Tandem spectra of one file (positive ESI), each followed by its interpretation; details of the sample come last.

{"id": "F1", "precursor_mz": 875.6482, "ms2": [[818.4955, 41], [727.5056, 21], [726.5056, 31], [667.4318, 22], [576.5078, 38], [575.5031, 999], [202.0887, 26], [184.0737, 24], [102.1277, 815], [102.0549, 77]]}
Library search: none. No formula scored well. Elutes at 393 s. Energy setting: 23.

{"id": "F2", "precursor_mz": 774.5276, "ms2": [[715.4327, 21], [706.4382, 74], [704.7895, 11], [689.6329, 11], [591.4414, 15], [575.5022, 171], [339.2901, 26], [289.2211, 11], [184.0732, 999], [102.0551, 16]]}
Best ion formula, uncertain: C41H77NO10P+. Elutes at 394 s. Energy setting: 23.
Peak formulas, by exact mass: 575.5022 C37H67O4+; 184.0732 C5H15NO4P+

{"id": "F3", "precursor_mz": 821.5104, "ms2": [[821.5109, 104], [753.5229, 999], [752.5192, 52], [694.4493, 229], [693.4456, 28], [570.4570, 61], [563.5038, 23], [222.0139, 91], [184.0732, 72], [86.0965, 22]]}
Composition C44H79KO9P+; not identified further. Another ion of the same compound would help confirm this. Elutes at 398 s. Energy setting: 23.

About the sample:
Species: Homo sapiens
MS platform: Thermo Orbitrap Exploris 240
This injection: material: cultured fibroblast cells; time: 48 hours post infection; strain: HFF-hTERT fibroblasts; treatment: mock infection; sample source: Primary human fibroblast cells (HFF)
Project: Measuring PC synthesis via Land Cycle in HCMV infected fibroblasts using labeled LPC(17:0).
